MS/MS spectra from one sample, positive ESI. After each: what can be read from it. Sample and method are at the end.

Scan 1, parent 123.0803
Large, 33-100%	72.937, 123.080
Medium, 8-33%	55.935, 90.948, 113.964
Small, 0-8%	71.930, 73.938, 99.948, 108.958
Tentative composition C8H11O+. The call may need more than this one scan. Much of the strong signal is not assigned to this ion. Elutes at 10.2 min.

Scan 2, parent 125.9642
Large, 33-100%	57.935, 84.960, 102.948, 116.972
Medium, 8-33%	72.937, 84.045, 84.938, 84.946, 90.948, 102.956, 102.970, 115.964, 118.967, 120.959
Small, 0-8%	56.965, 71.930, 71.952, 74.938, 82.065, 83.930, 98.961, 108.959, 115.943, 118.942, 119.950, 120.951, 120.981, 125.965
Reads as inorganic or metal-containing ion. Estimated probability 0.80. Elutes at 10.2 min.

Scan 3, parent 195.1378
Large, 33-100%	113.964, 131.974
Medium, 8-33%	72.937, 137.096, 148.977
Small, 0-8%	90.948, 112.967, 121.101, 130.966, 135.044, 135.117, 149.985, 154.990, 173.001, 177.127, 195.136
C12H19O2+; most likely C12H18O2 as [M+H]+. No structure assigned. Much of the strong signal is not assigned to this ion. Elutes at 10.2 min.

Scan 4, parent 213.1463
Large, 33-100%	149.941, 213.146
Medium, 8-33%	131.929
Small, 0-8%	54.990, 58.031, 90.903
Reads as inorganic or metal-containing ion. Estimated probability 0.80. Elutes at 10.2 min.

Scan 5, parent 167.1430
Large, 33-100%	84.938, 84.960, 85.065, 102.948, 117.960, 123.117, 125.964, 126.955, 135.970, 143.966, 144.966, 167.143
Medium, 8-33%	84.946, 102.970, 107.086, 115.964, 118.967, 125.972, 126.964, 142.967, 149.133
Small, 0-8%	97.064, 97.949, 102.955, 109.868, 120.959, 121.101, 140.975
Reads as inorganic or metal-containing ion. Estimated probability 0.80. Elutes at 10.3 min.

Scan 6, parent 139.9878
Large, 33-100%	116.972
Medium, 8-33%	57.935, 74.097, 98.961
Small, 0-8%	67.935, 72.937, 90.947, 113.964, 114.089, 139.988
Reads as inorganic or metal-containing ion. Estimated probability 0.80. Elutes at 10.3 min.

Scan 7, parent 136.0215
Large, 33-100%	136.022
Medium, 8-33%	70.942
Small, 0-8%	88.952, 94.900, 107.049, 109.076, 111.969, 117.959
Reads as inorganic or metal-containing ion. Estimated probability 0.80. Elutes at 10.3 min.

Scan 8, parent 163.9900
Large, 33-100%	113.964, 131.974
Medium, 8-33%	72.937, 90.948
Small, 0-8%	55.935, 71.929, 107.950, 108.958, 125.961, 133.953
Reads as inorganic or metal-containing ion. Estimated probability 0.80. Elutes at 10.3 min.

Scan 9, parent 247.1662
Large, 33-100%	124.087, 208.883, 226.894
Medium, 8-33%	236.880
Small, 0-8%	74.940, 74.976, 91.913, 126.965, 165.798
Tentative composition C12H19N6+. Another ion of the same compound would help confirm this. Much of the strong signal is not assigned to this ion. Elutes at 10.3 min.

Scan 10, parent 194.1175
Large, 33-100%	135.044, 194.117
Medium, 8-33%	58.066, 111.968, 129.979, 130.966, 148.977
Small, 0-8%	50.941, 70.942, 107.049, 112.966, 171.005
C11H16NO2+; most likely C11H16NO2 as [M]+. No structure assigned. Estimated probability 0.74. Elutes at 10.3 min.
Assigned peaks: 194.117 precursor | 135.044 C8H7O2+ (loss of C3H9N) | 58.066 C3H8N+
Candidates for C11H16NO2 [M]+, with the chance of each: 32% (4-carboxyphenyl)methyl-trimethylazanium, C[N+](C)(C)Cc1ccc(C(=O)O)cc1 | 68% none of these

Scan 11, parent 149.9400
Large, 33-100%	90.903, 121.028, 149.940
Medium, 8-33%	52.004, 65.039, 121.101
Unknown. Elutes at 10.4 min.

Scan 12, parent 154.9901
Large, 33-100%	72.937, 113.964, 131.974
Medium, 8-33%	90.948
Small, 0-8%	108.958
Reads as inorganic or metal-containing ion. Estimated probability 0.80. Elutes at 10.4 min.

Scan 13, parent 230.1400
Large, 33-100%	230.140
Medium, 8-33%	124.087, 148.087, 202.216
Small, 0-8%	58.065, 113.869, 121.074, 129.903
Tentative composition C12H16N5+. Estimated probability 0.56. Elutes at 10.4 min.
Assigned peaks: 230.140 precursor | 148.087 C8H10N3+ (loss of C4H6N2) | 124.087 C6H10N3+ | 58.065 C3H8N+

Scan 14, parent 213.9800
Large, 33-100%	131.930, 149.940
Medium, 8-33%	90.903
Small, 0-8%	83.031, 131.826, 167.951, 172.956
Reads as inorganic or metal-containing ion. Estimated probability 0.80. Elutes at 10.4 min.

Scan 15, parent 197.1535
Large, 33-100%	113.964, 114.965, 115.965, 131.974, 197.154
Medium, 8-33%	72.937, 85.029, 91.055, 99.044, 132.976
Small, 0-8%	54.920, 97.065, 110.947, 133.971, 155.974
Reads as inorganic or metal-containing ion. Estimated probability 0.80. Elutes at 10.4 min.

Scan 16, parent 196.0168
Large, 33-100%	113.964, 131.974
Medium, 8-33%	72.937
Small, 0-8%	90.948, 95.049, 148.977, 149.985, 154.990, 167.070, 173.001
Reads as inorganic or metal-containing ion. Estimated probability 0.80. Elutes at 10.4 min.

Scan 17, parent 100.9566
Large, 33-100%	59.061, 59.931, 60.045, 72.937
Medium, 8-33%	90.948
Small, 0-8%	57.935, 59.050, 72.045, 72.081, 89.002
Reads as inorganic or metal-containing ion. Estimated probability 0.80. Elutes at 10.5 min.

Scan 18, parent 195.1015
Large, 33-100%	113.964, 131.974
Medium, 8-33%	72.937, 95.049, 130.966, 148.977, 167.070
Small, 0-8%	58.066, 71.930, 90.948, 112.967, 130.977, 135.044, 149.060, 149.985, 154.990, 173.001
Tentative composition C11H15O3+. Much of the strong signal is not assigned to this ion. Elutes at 10.5 min.

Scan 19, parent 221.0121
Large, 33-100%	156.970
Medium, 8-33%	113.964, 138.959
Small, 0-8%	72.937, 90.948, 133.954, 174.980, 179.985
Reads as inorganic or metal-containing ion. Estimated probability 0.80. Elutes at 10.6 min.

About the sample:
Instrument: Q Exactive
Study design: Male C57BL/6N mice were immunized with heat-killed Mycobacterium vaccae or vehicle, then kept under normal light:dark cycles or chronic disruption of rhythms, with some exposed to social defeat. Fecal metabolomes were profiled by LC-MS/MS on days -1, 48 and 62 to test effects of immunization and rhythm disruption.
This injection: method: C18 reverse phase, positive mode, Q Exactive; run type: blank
Project: ONR Primary - Stool
MassIVE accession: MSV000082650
